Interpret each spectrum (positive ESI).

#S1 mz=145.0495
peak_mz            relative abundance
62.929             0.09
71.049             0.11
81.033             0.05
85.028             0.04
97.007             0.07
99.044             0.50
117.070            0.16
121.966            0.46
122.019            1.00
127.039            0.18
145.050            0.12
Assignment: Composition C6H9O4+; not identified further. Elutes at 627 s.

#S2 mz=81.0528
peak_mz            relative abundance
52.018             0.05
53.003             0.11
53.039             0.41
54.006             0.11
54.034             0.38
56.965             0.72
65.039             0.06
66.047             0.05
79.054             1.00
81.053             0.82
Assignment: Not annotated. Elutes at 609 s.

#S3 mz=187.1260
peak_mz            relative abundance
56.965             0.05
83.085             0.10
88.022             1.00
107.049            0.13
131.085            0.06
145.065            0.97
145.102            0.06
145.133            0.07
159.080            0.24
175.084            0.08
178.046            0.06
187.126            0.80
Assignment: Composition C9H19N2S+; not identified further. This scan alone may not settle the call. Elutes at 645 s.

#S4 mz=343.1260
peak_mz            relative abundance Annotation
281.126            0.37               C15H18N2NaO2+ (loss of CH2O3)
299.137            0.06               C15H20N2NaO3+ (loss of CO2)
325.115            1.00               C16H18N2NaO4+ (loss of H2O)
343.126            0.76               precursor
Assignment: Best ion formula, uncertain: C16H20N2NaO5+. Another ion of the same compound would help confirm this. Elutes at 658 s.

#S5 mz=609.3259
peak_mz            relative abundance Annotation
89.060             0.06
255.113            0.05               C15H15N2O2+
291.170            0.04               C16H23N2O3+
299.140            0.04               C17H19N2O3+
301.118            0.09               C16H17N2O4+
343.165            0.39               C19H23N2O4+
344.173            0.76               C19H24N2O4+•
452.183            0.03
466.234            0.18               C26H32N3O5+ (loss of C7H13NO2)
468.251            0.07
469.257            0.17               C28H37O6+ (loss of C5H8N4O)
470.265            0.04               C26H36N3O5+ (loss of C7H9NO2)
484.244            0.24               C26H34N3O6+ (loss of C7H11NO)
485.253            0.03               C28H37O7+ (loss of C5H8N4)
591.318            0.30               C33H43N4O6+ (loss of H2O)
609.327            1.00               precursor
Assignment: Ion C33H45N4O7+, likely [M+H]+ of C33H44N4O7; structure open. This scan alone may not settle the call. Elutes at 643 s.

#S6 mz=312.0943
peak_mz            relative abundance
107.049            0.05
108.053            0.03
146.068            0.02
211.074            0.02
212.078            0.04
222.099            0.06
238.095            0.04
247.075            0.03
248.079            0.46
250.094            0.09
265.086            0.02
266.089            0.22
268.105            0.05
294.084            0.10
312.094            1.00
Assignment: Best ion formula, uncertain: C18H15O5+. The selected precursor is its M+1 isotope peak. Elutes at 637 s.

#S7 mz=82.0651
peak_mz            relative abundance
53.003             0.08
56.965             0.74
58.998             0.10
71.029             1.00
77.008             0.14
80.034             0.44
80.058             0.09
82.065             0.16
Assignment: Composition C5H8N+; not identified further. Another ion of the same compound would help confirm this. Some main peaks are unassigned, so the spectrum may be mixed. Elutes at 616 s.

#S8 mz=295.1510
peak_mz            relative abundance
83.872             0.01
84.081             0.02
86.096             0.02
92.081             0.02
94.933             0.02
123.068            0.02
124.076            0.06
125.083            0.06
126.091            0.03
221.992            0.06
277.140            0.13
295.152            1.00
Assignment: Precursor loses H2O to 277.140. Fragments with one fitting formula: 126.091 C7H12NO+, 86.096 C5H12N+, 84.081 C5H10N+. Elutes at 630 s.

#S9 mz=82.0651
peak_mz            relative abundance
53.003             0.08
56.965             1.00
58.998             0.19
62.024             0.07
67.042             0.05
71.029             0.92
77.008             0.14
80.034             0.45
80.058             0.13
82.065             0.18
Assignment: Composition C5H8N+; not identified further. Another ion of the same compound would help confirm this. Some main peaks are unassigned, so the spectrum may be mixed. Elutes at 646 s.

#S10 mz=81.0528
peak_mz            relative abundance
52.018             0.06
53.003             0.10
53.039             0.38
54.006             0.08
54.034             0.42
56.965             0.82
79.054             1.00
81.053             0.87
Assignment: No confident match or formula. Elutes at 654 s.

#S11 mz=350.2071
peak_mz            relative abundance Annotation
70.065             0.09               C4H8N+
72.080             0.05               C4H10N+
86.096             0.47               C5H12N+
95.917             0.05
106.845            0.04
107.050            0.04
119.086            0.45               C9H11+
120.081            0.12               C8H10N+
123.026            0.05
126.091            0.09               C7H12NO+
157.134            1.00               C8H17N2O+ (loss of C10H11NO3)
166.086            0.19               C9H12NO2+ (loss of C9H16N2O2)
185.129            0.27               C9H17N2O2+ (loss of C9H11NO2)
191.118            0.05               C11H15N2O+ (loss of C7H13NO3)
279.171            0.05               C15H23N2O3+ (loss of C3H5NO)
333.125            0.07
Assignment: Tentatively Ala-Ile-Phe, CCC(C)C(NC(=O)C(C)N)C(=O)NC(Cc1ccccc1)C(=O)O or a related isomer (C18H27N3O4, [M+H]+). Elutes at 615 s.

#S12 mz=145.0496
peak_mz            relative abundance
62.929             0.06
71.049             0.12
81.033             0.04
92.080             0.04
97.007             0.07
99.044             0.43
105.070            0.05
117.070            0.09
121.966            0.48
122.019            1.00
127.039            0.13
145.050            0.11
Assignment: Composition C6H9O4+; not identified further. Some main peaks are unassigned, so the spectrum may be mixed. Elutes at 657 s.

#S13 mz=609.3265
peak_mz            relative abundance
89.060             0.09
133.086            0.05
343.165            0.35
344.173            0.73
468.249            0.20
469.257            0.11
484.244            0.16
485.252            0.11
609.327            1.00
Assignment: Fragments with one fitting formula: 133.086 C6H13O3+, 89.060 C4H9O2+. Elutes at 633 s.

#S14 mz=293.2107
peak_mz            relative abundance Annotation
67.054             0.09               C5H7+
69.070             0.11               C5H9+
81.070             0.27               C6H9+
93.070             0.10               C7H9+
95.086             0.11               C7H11+ (loss of C11H18O3)
97.065             0.08               C6H9O+ (loss of C12H20O2)
105.070            0.09               C8H9+ (loss of C10H20O3)
107.086            0.12               C8H11+ (loss of C10H18O3)
109.065            0.17               C7H9O+ (loss of C11H20O2)
119.086            0.12               C9H11+ (loss of C9H18O3)
131.086            0.08               C10H11+ (loss of C8H18O3)
133.101            0.11               C10H13+ (loss of C8H16O3)
137.046            0.29
137.096            0.11               C9H13O+ (loss of C9H16O2)
145.101            0.09               C11H13+ (loss of C7H16O3)
147.117            0.15               C11H15+ (loss of C7H14O3)
165.127            0.10               C11H17O+ (loss of C7H12O2)
168.102            0.32
251.070            1.00
275.169            0.08
275.200            0.44               C18H27O2+ (loss of H2O)
293.210            0.86               precursor
Assignment: Composition C18H29O3+; not identified further. Elutes at 659 s.

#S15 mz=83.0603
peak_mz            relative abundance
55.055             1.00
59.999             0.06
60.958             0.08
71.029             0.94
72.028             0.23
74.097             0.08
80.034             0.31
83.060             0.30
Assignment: Ion C4H7N2+, likely [M+H]+ of C4H6N2; structure open. Elutes at 643 s.

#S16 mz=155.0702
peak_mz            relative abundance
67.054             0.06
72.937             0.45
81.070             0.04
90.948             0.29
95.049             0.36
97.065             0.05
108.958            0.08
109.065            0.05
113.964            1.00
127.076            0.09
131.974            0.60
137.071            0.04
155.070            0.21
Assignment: Composition C8H11O3+; not identified further. Some main peaks are unassigned, so the spectrum may be mixed. Elutes at 645 s.

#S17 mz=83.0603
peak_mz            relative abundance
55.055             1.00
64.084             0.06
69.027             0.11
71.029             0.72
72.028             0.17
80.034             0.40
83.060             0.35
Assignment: Ion C4H7N2+, likely [M+H]+ of C4H6N2; structure open. Elutes at 653 s.

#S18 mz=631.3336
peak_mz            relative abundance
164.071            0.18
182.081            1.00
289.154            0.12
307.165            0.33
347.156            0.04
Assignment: Candidate ion formulas, none certain: C32H47N4O9+, score 0.09. Elutes at 631 s.

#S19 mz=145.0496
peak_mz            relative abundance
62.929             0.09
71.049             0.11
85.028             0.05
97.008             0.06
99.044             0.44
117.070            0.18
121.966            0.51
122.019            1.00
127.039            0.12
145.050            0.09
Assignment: Composition C6H9O4+; not identified further. Some main peaks are unassigned, so the spectrum may be mixed. Elutes at 641 s.

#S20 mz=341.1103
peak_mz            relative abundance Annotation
126.092            0.09               C7H12NO+
277.086            0.05
279.110            0.26               C15H16N2NaO2+ (loss of CH2O3)
295.097            0.06
323.100            1.00               C16H16N2NaO4+ (loss of H2O)
341.110            0.65               precursor
Assignment: Best ion formula, uncertain: C16H18N2NaO5+. Another ion of the same compound would help confirm this. Elutes at 644 s.

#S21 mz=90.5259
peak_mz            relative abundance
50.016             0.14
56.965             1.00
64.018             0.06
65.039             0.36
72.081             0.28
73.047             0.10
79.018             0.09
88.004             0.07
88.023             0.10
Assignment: No confident match or formula. Elutes at 654 s.

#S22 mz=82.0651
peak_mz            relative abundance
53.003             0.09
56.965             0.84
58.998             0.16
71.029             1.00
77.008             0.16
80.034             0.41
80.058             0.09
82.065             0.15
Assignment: Composition C5H8N+; not identified further. Another ion of the same compound would help confirm this. Some main peaks are unassigned, so the spectrum may be mixed. Elutes at 654 s.

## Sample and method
Organism: Homo sapiens
Preparation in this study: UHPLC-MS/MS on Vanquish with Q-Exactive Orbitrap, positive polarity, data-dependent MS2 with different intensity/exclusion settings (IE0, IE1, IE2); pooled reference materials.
Sample metadata: method: LC-MS/MS positive, data-dependent MS2 setting IE1; material: stool; treatment: omnivore diet; extract: wet
Dataset: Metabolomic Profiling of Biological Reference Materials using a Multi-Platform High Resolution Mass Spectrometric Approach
